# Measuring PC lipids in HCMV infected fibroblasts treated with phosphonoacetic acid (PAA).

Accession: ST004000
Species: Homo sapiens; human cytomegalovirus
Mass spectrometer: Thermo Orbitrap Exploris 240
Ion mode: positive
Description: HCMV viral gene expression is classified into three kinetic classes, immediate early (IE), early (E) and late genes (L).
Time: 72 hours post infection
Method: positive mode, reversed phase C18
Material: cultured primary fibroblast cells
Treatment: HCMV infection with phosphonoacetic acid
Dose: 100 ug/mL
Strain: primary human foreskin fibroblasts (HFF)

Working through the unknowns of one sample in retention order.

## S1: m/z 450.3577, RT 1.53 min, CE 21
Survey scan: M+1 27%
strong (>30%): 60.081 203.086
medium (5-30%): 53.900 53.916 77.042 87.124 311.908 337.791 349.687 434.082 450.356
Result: Best ion formula, uncertain: C27H48NO4+.

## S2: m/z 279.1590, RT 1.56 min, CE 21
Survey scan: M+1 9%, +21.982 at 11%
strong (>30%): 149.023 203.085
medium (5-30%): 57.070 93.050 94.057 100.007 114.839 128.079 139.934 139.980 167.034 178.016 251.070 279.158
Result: C16H23O4+; most likely C16H22O4 as [M+H]+. No structure assigned. This scan alone may not settle the call. Confidence 0.92.
Structure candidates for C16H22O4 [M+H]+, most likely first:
- 0.27 Dibutyl phthalate, CCCCOC(=O)c1ccccc1C(=O)OCCCC
- 0.05 Octyl hydrogen phthalate, CCCCCCCCOC(=O)c1ccccc1C(=O)O
- 0.04 Diisobutyl phthalate, CC(C)COC(=O)c1ccccc1C(=O)OCC(C)C
- 0.04 MEHP, CCCCC(CC)COC(=O)c1ccccc1C(=O)O
- 0.60 something else
Annotated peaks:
- 57.070 C4H9+
- 149.023 C8H5O3+
- 167.034 C8H7O4+
- 279.158 C16H23O4+ (precursor)

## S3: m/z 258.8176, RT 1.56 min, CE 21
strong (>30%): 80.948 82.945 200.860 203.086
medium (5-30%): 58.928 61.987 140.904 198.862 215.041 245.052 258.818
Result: Reads as inorganic or metal-containing ion. Confidence 0.80.

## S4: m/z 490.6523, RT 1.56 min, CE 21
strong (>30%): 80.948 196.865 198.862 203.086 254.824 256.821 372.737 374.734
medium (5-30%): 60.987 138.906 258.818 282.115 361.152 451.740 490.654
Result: Reads as inorganic or metal-containing ion. Confidence 0.80.

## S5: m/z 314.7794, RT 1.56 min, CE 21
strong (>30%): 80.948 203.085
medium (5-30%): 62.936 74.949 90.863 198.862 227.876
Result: Reads as inorganic or metal-containing ion. Confidence 0.65.

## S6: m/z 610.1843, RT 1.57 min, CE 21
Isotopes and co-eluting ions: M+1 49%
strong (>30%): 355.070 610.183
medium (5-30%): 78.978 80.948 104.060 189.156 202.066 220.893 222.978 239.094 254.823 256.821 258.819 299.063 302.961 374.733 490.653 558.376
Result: Reads as siloxane background ion. This scan alone may not settle the call. Confidence 0.93.

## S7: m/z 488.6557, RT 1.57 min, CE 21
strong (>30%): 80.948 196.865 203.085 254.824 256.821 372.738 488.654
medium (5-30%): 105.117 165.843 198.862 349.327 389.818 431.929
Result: Reads as inorganic or metal-containing ion. Confidence 0.80.

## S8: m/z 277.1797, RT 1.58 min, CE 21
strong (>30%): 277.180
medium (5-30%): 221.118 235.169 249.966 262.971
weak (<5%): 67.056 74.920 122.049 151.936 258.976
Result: Best ion formula, uncertain: C17H25O3+. This scan alone may not settle the call.

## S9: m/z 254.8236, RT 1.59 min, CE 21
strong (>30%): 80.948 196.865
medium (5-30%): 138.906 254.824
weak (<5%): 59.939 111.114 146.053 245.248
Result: Reads as salt cluster ion (Cl4Na5+). Confidence 0.97.

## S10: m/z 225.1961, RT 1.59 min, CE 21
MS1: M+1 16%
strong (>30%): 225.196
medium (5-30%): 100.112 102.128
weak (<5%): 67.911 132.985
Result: C13H25N2O+; most likely C13H24N2O as [M+H]+. No structure assigned. Confidence 0.70.
Annotated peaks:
- 100.112 C6H14N+
- 102.128 C6H16N+
- 225.196 C13H25N2O+ (precursor)

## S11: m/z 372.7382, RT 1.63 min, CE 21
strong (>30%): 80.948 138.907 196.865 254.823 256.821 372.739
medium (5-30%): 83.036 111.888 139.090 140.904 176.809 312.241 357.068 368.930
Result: Reads as inorganic or metal-containing ion. Confidence 0.65.

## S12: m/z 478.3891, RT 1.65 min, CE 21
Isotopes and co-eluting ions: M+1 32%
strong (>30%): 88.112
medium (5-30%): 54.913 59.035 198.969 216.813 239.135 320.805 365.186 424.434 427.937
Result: Best ion formula, uncertain: C29H52NO4+. Much of the strong signal is not assigned to this ion.

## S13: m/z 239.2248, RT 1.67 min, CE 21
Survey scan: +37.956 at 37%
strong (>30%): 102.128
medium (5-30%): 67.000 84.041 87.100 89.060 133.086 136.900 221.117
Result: Not annotated.

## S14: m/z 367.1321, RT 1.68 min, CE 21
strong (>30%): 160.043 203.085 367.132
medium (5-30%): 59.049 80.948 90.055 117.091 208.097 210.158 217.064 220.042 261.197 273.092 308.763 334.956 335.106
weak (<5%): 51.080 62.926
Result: C17H23N2O5S+; most likely C17H22N2O5S as [M+H]+. No structure assigned. Confidence 0.85.
Annotated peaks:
- 59.049 C3H7O+
- 90.055 C3H8NO2+
- 117.091 C6H13O2+
- 160.043 C6H10NO2S+
- 208.097 C11H14NO3+
- 220.042 C11H10NO2S+
- 335.106 C16H19N2O4S+ (loss of CH4O)
- 367.132 C17H23N2O5S+ (precursor)

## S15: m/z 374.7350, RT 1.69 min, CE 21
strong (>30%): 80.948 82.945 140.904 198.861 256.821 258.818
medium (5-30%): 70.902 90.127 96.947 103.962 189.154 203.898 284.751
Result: Reads as inorganic or metal-containing ion. Confidence 0.80.

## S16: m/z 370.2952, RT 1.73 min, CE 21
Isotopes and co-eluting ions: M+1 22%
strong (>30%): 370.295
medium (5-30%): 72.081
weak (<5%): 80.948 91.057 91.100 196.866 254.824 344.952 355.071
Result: Best ion formula, uncertain: C21H40NO4+. This scan alone may not settle the call.
